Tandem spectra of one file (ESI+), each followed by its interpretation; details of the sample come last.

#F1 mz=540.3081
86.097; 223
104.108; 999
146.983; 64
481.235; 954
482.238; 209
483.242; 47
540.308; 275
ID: Likely formula C26H48NO7P ([M+Na]+, ion C26H48NNaO7P+). Class: Glycerophospholipids. Confidence 0.99. It comes off at 16.8 min.
Peak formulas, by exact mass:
m/z 540.308 precursor
m/z 481.235 C23H39NaO7P+ (C3H9N lost)
m/z 146.983 C2H5NaO4P+
m/z 104.108 C5H14NO+
m/z 86.097 C5H12N+

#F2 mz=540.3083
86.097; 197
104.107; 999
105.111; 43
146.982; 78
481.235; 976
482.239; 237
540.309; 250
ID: Likely formula C26H48NO7P ([M+Na]+, ion C26H48NNaO7P+). Class: Glycerophospholipids. Confidence 0.99. It comes off at 16.8 min.
Peak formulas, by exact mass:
m/z 540.309 precursor
m/z 481.235 C23H39NaO7P+ (C3H9N lost)
m/z 146.982 C2H5NaO4P+
m/z 104.107 C5H14NO+
m/z 86.097 C5H12N+

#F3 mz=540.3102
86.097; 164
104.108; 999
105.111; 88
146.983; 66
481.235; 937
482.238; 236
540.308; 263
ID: Low-mass fragments fit 104.108 C5H14NO+, 86.097 C5H12N+. No confident formula. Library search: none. It comes off at 16.9 min.

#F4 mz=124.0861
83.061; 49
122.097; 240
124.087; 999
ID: Likely formula C6H9N3 ([M+H]+, ion C6H10N3+). It comes off at 18.2 min.

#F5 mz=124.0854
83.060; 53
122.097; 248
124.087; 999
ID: Likely formula C6H9N3 ([M+H]+, ion C6H10N3+). It comes off at 18.3 min.

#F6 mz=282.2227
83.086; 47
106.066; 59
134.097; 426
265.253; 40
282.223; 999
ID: Likely DBDPA, CC(C)(C)c1ccc(Nc2ccc(C(C)(C)C)cc2)cc1 (C20H27N, [M+H]+). Class: Benzene and substituted derivatives. Confidence 0.77. It comes off at 19.1 min.
Peak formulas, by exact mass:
m/z 282.223 precursor
m/z 134.097 C9H12N+ (C11H16 lost)
m/z 106.066 C7H8N+ (C13H20 lost)
m/z 83.086 C6H11+ (C14H17N lost)
Chance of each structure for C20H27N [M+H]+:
DBDPA, CC(C)(C)c1ccc(Nc2ccc(C(C)(C)C)cc2)cc1: 77%
other: 23%

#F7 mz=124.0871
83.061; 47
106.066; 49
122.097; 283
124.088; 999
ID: Ion formula C6H10N3+; adduct and structure open. This scan alone may not settle the call. It comes off at 19.1 min.

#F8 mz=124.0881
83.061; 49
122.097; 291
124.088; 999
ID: Best ion formula, uncertain: C6H10N3+. It comes off at 19.1 min.

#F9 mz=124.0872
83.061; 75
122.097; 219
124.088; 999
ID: Ion formula C6H10N3+; adduct and structure open. This scan alone may not settle the call. It comes off at 19.1 min.

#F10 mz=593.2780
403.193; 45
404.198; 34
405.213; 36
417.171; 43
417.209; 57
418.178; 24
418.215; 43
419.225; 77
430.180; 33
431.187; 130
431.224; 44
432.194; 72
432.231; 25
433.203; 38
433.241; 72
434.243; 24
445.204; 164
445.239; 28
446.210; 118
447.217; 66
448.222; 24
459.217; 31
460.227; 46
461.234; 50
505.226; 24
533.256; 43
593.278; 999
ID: Likely formula C35H36N4O5 ([M+H]+, ion C35H37N4O5+). Class: Tetrapyrroles and derivatives. Confidence 0.82. It comes off at 19.3 min.
Peak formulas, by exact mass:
m/z 593.278 precursor
m/z 533.256 C33H33N4O3+ (C2H4O2 lost)
m/z 505.226 C31H29N4O3+ (C4H8O2 lost)
m/z 461.234 C30H29N4O+ (C5H8O4 lost)
m/z 460.227 C32H30NO2+ (C3H7N3O3 lost)
m/z 431.224 C29H27N4+ (C6H10O5 lost)
m/z 430.180 C30H24NO2+ (C5H13N3O3 lost)
m/z 419.225 C28H27N4+ (C7H10O5 lost)
m/z 418.178 C24H24N3O4+ (C11H13NO lost)
m/z 405.213 C20H29N4O5+ (C15H8 lost)
m/z 404.198 C24H26N3O3+ (C11H11NO2 lost)
m/z 403.193 C27H23N4+ (C8H14O5 lost)

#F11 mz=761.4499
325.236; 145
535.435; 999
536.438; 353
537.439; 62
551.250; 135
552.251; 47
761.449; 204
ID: Tentatively the lipid SQDG 28:0 (C37H70O12S, [M+Na]+). Confidence 0.66. It comes off at 19.3 min.

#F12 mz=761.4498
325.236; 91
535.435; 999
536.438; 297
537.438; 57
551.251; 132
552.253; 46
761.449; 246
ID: Tentatively the lipid SQDG 28:0 (C37H70O12S, [M+Na]+). This scan alone may not settle the call. Confidence 0.64. It comes off at 19.4 min.
Peak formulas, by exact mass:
m/z 761.449 precursor
m/z 325.236 C17H34NaO4+

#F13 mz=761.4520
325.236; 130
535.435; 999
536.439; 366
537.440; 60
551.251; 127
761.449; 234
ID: Tentatively the lipid SQDG 28:0 (C37H70O12S, [M+Na]+). Confidence 0.67. It comes off at 19.4 min.

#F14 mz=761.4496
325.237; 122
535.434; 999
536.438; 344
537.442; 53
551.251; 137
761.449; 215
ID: Tentatively the lipid SQDG 28:0 (C37H70O12S, [M+Na]+). Confidence 0.67. It comes off at 19.4 min.

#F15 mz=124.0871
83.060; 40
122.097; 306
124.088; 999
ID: Best ion formula, uncertain: C6H10N3+. It comes off at 19.4 min.

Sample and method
Organism or sample type: Pseudo-nitzschia multistriata
MS platform: Bruker Daltonics maXis series
Study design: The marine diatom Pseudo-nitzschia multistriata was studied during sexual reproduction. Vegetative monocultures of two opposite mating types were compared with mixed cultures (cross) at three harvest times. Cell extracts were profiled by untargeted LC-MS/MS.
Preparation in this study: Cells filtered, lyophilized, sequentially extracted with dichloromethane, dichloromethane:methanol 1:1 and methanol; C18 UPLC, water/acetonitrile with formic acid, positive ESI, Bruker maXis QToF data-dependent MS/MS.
Material: cell pellet endo-metabolites
Medium: artificial sea water
Study: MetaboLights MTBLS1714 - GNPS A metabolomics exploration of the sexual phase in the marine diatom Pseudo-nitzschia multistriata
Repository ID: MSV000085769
